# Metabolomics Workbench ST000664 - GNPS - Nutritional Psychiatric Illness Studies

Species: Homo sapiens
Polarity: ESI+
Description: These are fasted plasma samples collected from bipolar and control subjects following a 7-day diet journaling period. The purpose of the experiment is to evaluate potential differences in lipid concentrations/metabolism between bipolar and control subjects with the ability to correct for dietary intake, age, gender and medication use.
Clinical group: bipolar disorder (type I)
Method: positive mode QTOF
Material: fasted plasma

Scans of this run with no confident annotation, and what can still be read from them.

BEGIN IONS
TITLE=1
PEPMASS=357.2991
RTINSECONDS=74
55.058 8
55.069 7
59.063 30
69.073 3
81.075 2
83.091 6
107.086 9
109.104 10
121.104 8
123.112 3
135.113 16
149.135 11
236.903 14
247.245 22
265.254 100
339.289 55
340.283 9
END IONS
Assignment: C21H41O4+; most likely C21H40O4 as [M+H]+. No structure assigned. Likely class: Glycerolipids. A better scan would help confirm this.
Peak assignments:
107.086: C8H11+
265.254: C18H33O+ loss of C3H8O3
339.289: C21H39O3+ loss of H2O

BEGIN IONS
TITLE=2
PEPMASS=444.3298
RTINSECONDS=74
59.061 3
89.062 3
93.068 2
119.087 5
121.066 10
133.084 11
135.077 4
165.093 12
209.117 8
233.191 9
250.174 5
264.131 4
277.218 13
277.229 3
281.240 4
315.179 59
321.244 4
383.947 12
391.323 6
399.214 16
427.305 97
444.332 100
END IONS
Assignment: [M+NH4]+ of C24H42O6; best candidate, uncertain: CC(C)(C)CC(C)(C)c1ccc(OCCOCCOCCOCCOCCO)cc1. Likely class: Benzene and substituted derivatives. A better scan would help confirm this.
Chance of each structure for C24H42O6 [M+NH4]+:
CC(C)(C)CC(C)(C)c1ccc(OCCOCCOCCOCCOCCO)cc1 69%
CCCCCC(C)(C)c1ccc(OCCOCCOCCOCCOCCO)cc1 3%
none of these 28%
Peak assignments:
119.087: C9H11+
121.066: C8H9O+
209.117: C12H17O3+
233.191: C16H25O+
315.179: C16H27O6+ loss of C8H19N
427.305: C24H43O6+ loss of NH3
444.332: precursor

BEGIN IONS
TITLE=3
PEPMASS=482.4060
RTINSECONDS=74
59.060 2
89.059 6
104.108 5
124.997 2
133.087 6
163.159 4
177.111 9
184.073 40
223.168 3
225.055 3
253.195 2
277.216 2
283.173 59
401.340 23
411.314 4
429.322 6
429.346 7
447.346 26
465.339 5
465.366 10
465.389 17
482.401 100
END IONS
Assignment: By mass alone: 104.108 C5H14NO+, 89.059 C4H9O2+. No confident formula. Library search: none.

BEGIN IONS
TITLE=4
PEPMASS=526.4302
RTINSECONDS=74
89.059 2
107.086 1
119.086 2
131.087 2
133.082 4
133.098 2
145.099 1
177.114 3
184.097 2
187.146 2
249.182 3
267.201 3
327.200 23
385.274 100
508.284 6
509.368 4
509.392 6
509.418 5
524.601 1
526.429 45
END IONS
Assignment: Best ion formula, uncertain: C27H60NO8+.

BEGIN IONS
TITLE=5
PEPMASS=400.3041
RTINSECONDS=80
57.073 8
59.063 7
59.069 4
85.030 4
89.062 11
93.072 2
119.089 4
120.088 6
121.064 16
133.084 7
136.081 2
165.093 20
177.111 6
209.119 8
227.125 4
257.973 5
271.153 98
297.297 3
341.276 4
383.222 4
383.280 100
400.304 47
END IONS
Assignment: [M+NH4]+ of C22H38O5; best candidate, uncertain: Triton X-45(n=4), CC(C)(C)CC(C)(C)c1ccc(OCCOCCOCCOCCO)cc1. A better scan would help confirm this.
Chance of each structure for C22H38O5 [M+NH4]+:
Triton X-45(n=4), CC(C)(C)CC(C)(C)c1ccc(OCCOCCOCCOCCO)cc1 53%
none of these 47%
Peak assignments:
85.030: C4H5O2+
121.064: C8H9O+
271.153: C14H23O5+ loss of C8H19N
383.280: C22H39O5+ loss of NH3
400.304: precursor

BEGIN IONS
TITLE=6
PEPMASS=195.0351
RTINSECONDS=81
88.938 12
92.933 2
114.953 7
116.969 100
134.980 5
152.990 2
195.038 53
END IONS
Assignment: Likely inorganic or metal-containing ion.

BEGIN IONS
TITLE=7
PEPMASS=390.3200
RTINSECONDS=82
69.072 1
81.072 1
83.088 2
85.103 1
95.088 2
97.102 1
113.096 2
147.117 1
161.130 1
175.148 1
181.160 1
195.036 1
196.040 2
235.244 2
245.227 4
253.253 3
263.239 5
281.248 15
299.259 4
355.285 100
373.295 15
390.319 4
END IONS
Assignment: C21H44NO5+; most likely C21H40O5 as [M+NH4]+. No structure assigned.
Peak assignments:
263.239: C18H31O+ loss of C3H13NO4
281.248: C18H33O2+ loss of C3H11NO3
299.259: C18H35O3+ loss of C3H9NO2
355.285: C21H39O4+ loss of H2O + NH3
373.295: C21H41O5+ loss of NH3
390.319: precursor

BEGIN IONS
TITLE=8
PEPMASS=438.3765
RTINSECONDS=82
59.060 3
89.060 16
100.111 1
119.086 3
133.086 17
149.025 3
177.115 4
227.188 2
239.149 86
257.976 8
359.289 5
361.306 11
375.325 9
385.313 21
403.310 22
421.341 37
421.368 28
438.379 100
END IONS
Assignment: Best ion formula, uncertain: C23H52NO6+. A better scan would help confirm this.

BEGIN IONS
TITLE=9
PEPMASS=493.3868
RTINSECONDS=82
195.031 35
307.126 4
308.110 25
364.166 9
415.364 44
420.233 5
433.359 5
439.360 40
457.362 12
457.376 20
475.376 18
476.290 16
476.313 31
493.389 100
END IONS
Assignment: Best ion formula, uncertain: C30H53O5+. A better scan would help confirm this.

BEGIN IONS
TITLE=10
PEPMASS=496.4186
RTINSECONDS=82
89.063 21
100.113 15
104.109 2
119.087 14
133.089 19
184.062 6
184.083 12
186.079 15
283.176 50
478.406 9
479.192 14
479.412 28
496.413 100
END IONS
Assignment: Mass differences fit H2O to 478.406. By mass alone: 100.113 C6H14N+. No confident formula. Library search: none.

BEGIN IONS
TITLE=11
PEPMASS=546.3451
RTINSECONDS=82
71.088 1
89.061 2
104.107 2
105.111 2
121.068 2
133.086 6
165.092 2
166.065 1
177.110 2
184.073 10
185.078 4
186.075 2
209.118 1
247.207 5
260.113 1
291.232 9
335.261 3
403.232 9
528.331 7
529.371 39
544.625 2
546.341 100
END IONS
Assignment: Best ion formula, uncertain: C28H51NO7P+. The selected precursor is its M+2 isotope peak.

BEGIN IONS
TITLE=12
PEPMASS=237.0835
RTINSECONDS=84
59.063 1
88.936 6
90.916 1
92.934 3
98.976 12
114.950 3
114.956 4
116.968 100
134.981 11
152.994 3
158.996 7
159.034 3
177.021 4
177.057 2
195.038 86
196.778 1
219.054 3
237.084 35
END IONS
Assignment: Likely calcium adduct ion: CaC8H21O3S+.

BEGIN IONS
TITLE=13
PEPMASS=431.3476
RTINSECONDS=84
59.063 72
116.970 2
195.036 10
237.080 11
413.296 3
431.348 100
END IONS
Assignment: Ion formula C23H47N2O5+; adduct and structure open. Another ion of the same compound would help confirm this.

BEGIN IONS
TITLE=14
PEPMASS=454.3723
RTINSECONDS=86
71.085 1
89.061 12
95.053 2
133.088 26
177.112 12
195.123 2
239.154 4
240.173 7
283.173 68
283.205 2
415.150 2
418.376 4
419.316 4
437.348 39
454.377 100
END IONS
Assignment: Ion formula C23H52NO7+; adduct and structure open.
Peak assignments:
89.061: C4H9O2+
177.112: C8H17O4+
437.348: C23H49O7+ loss of NH3
454.377: precursor

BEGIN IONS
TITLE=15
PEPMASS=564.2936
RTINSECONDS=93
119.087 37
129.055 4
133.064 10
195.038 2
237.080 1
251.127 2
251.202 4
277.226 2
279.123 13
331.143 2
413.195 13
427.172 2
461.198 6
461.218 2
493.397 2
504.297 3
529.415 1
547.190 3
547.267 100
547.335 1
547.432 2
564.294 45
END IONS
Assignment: Best ion formula, uncertain: C33H42NO7+.
Peak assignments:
119.087: C9H11+
129.055: C6H9O3+
133.064: C9H9O+
279.123: C15H19O5+
413.195: C24H29O6+ loss of C9H13NO
461.198: C28H29O6+ loss of C5H13NO
547.267: C33H39O7+ loss of NH3
564.294: precursor

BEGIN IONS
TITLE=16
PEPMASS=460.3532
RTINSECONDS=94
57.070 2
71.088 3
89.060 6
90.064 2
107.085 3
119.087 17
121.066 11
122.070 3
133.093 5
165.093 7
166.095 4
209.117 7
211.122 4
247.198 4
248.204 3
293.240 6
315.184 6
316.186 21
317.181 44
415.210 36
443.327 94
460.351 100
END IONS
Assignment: Best ion formula, uncertain: C25H48NO6+. The selected precursor is its M+2 isotope peak.

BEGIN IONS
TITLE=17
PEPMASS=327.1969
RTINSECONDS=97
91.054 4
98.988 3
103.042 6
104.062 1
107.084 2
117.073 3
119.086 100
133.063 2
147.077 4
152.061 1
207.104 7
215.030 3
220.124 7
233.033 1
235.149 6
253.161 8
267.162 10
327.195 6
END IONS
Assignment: Best ion formula, uncertain: C21H27O3+.
Peak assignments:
119.086: C9H11+
235.149: C18H19+ loss of C3H8O3
253.161: C18H21O+ loss of C3H6O2
327.195: precursor

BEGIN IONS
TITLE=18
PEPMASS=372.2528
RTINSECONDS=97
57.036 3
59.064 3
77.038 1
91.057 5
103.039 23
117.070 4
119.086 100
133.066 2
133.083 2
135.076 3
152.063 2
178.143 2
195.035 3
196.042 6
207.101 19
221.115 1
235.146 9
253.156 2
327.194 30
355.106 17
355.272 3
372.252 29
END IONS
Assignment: Mass differences fit C2H7N to 327.194. Formula candidates: C23H34NO3+, score 0.73. If right, neutral C23H33NO3, [M+H]+. If C23H34NO3+: fragments: 327.194 C21H27O3+, 207.101 C12H15O3+, 119.086 C9H11+, 103.039 C4H7O3+. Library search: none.

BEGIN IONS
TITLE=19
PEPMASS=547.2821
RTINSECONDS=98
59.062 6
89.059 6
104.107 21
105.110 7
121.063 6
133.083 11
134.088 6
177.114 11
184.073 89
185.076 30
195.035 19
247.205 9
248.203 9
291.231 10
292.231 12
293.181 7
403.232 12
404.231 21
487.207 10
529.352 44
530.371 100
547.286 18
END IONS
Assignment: By mass alone: 104.107 C5H14NO+, 89.059 C4H9O2+. No confident formula. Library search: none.

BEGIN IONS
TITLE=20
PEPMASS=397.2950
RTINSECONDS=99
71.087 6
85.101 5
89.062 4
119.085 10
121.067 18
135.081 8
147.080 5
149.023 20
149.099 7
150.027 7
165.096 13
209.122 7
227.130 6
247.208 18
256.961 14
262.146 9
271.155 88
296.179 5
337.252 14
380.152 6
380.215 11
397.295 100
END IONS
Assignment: By mass alone: 85.101 C6H13+, 71.087 C5H11+. No confident formula. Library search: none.

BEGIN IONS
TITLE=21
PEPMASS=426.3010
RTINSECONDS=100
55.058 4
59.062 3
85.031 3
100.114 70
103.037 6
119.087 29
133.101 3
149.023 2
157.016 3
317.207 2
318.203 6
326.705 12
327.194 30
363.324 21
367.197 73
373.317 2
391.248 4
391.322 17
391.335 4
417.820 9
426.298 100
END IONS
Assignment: Best ion formula, uncertain: C27H40NO3+. A better scan would help confirm this.

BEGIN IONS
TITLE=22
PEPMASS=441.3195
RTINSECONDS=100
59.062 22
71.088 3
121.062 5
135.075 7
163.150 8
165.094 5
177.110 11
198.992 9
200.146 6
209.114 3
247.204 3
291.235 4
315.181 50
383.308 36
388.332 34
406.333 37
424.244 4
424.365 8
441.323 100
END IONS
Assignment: Ion formula C25H45O6+; adduct and structure open. A better scan would help confirm this.
